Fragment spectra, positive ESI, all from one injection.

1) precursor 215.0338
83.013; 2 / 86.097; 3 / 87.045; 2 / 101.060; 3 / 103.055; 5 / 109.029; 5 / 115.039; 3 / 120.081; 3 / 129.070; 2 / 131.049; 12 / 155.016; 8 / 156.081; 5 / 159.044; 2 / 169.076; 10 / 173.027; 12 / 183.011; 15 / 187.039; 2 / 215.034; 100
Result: Neutral losses: CO to 187.039. Small ions: 109.029 C6H5O2+, 103.055 C8H7+, 101.060 C5H9O2+, 87.045 C4H7O2+, 83.013 C4H3O2+. No formula scored well. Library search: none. Eluted at 8.8 min.

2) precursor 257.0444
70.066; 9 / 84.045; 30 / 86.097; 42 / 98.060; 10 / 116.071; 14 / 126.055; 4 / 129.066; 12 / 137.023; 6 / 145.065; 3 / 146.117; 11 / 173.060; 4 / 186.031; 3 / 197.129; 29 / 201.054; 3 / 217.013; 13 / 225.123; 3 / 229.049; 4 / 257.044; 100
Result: Small ions: 137.023 C7H5O3+, 129.066 C5H9N2O2+, 126.055 C6H8NO2+, 116.071 C5H10NO2+, 98.060 C5H8NO+, 84.045 C4H6NO+. Possible markers: 84.045 (glutamate or glutamine fragment). No formula scored well. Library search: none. Eluted at 8.8 min.

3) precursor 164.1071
71.050; 16 C4H7O+ loss of C6H7N / 80.050; 7 C5H6N+ loss of C5H8O / 86.006; 11 / 91.055; 8 C7H7+ loss of C3H7NO / 95.013; 9 / 104.071; 6 / 105.070; 9 C8H9+ loss of C2H5NO / 108.045; 12 C6H6NO+ loss of C4H8 / 108.081; 7 C7H10N+ loss of C3H4O / 118.065; 8 C8H8N+ loss of C2H6O / 121.065; 15 C8H9O+ loss of C2H5N / 122.060; 16 C7H8NO+ loss of C3H6 / 123.044; 20 / 126.055; 10 / 136.022; 24 / 136.076; 22 C8H10NO+ loss of C2H4 / 146.060; 9 / 164.107; 100 precursor
Result: Tentative composition C10H14NO+. Eluted at 8.9 min.

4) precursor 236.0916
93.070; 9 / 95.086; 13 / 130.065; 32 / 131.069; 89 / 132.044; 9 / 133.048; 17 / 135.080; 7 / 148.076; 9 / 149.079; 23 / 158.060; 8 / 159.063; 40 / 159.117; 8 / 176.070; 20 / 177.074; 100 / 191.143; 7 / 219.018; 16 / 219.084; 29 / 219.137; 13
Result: Composition C12H14NO4+; not identified further. Another ion of the same compound would help confirm this. Some main peaks are unassigned, so the spectrum may be mixed. Eluted at 8.9 min.

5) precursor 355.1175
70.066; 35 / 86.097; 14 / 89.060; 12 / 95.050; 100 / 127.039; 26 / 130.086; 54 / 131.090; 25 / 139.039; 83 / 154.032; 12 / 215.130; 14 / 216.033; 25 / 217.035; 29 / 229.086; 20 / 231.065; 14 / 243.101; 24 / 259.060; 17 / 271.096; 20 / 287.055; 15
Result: Neutral losses: C5H8 to 287.055. Small ions: 139.039 C7H7O3+, 130.086 C6H12NO2+, 127.039 C6H7O3+, 95.050 C6H7O+, 89.060 C4H9O2+, 86.097 C5H12N+. No formula scored well. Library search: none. Eluted at 9.0 min.

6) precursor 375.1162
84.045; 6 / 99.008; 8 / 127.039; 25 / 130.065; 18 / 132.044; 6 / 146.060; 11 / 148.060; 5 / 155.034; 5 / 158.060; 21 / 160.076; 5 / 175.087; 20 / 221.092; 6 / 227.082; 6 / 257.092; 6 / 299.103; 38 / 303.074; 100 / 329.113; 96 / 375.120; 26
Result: Small ions: 158.060 C10H8NO+, 146.060 C9H8NO+, 132.044 C8H6NO+, 130.065 C9H8N+, 127.039 C6H7O3+, 99.008 C4H3O3+, 84.045 C4H6NO+. Possible markers: 130.065 (indole methylene). No formula scored well. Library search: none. Eluted at 8.9 min.

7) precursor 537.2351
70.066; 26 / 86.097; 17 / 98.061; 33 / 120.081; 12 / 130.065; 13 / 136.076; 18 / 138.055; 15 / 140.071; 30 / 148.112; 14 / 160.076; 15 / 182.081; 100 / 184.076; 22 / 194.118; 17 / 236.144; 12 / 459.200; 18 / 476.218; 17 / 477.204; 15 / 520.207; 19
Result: Small ions: 148.112 C10H14N+, 140.071 C7H10NO2+, 138.055 C7H8NO2+, 136.076 C8H10NO+, 130.065 C9H8N+, 120.081 C8H10N+, 98.061 C5H8NO+, 86.097 C5H12N+. Possible markers: 136.076 (tyrosine immonium). No formula scored well. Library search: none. Eluted at 8.9 min.

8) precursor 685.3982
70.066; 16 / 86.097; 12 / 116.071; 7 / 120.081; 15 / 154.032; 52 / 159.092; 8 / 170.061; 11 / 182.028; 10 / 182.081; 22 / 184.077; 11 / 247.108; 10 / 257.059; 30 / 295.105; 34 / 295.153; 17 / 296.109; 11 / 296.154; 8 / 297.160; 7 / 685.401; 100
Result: Small ions: 159.092 C10H11N2+, 120.081 C8H10N+, 116.071 C5H10NO2+. Possible markers: 159.092 (tryptophan immonium), 120.081 (phenylalanine immonium). No formula scored well. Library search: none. Eluted at 9.0 min.

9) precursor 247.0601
71.050; 8 / 101.060; 8 / 107.049; 9 C7H7O+ / 119.049; 7 C8H7O+ / 132.044; 31 / 148.075; 20 / 164.092; 13 / 165.095; 16 / 175.087; 11 / 176.070; 8 / 188.034; 7 / 189.018; 8 / 189.066; 11 / 203.081; 38 / 217.013; 100 / 217.038; 7 / 231.029; 67 C12H7O5+ loss of CH4 / 232.084; 18
Result: Likely 5,6-dimethoxyfuro[2,3-h]chromen-2-one, COc1c(OC)c2occc2c2oc(=O)ccc12 or a close isomer (C13H10O5, [M+H]+). Class: Coumarins and derivatives. Eluted at 8.8 min.
Ranked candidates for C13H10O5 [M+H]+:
  Isopimpinellin, COc1c2ccoc2c(OC)c2oc(=O)ccc12: 30%
  5,6-dimethoxyfuro[2,3-h]chromen-2-one, COc1c(OC)c2occc2c2oc(=O)ccc12: 25%
  4,9-dimethoxyfuro[3,2-g]chromen-5-one, COc1c2occc2c(OC)c2c(=O)ccoc12: 12%
  4,5-dimethoxyfuro[3,2-f]chromen-7-one, COc1c(OC)c2oc(=O)ccc2c2ccoc12: 3%
  not listed: 30%

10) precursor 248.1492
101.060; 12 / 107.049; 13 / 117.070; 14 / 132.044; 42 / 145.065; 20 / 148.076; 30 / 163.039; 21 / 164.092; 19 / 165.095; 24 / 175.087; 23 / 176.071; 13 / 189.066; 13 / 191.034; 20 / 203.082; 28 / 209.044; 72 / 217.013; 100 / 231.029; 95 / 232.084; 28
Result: Small ions: 101.060 C5H9O2+. No formula scored well. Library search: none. Eluted at 8.8 min.

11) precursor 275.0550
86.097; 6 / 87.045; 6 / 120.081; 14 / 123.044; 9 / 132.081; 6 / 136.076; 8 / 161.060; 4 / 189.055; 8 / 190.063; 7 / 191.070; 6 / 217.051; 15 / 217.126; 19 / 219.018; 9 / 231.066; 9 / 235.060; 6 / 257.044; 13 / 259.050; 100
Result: Neutral losses: H2O to 257.044. Small ions: 123.044 C7H7O2+, 87.045 C4H7O2+. No formula scored well. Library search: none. Eluted at 8.8 min.

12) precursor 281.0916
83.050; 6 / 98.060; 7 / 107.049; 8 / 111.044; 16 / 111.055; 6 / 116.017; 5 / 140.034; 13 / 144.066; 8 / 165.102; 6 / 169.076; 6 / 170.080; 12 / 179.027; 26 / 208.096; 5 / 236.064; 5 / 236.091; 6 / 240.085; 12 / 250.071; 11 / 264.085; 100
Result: Small ions: 144.066 C6H10NO3+, 107.049 C7H7O+, 98.060 C5H8NO+, 83.050 C5H7O+. No formula scored well. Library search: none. Eluted at 8.9 min.

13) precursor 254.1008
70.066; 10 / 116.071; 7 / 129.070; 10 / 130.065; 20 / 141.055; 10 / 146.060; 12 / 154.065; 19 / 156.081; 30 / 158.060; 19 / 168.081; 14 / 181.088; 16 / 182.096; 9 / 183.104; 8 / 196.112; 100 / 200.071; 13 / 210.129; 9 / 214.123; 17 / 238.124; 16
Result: Neutral losses: 3 H2O to 200.071. Small ions: 156.081 C11H10N+, 146.060 C9H8NO+, 141.055 C7H9O3+, 130.065 C9H8N+, 116.071 C5H10NO2+. Possible markers: 130.065 (indole methylene). No formula scored well. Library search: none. Eluted at 8.9 min.

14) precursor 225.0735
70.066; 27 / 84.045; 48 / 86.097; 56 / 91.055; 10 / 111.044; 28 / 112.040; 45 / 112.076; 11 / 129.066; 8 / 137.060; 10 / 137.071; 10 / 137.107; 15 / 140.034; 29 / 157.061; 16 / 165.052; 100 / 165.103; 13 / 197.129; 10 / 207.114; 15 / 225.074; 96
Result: Neutral losses: C2H4O2 to 165.052. Small ions: 157.061 C6H9N2O3+, 129.066 C5H9N2O2+, 111.044 C6H7O2+, 84.045 C4H6NO+. Possible markers: 84.045 (glutamate or glutamine fragment). No formula scored well. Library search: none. Eluted at 8.8 min.

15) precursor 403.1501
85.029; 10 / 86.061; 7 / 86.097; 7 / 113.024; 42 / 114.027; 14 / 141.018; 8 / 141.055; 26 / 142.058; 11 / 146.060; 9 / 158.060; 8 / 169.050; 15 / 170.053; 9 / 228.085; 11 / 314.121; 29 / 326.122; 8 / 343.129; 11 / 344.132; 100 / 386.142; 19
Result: Neutral losses: C2H4O2 to 343.129. Small ions: 158.060 C10H8NO+, 146.060 C9H8NO+, 141.055 C7H9O3+, 141.018 C6H5O4+, 113.024 C5H5O3+, 86.097 C5H12N+, 86.061 C4H8NO+, 85.029 C4H5O2+. No formula scored well. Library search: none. Eluted at 8.8 min.

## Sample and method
Organism listed for the study: Streptomyces
MS platform: Q Exactive
Extract: methanol
Genotype: wild type
Study: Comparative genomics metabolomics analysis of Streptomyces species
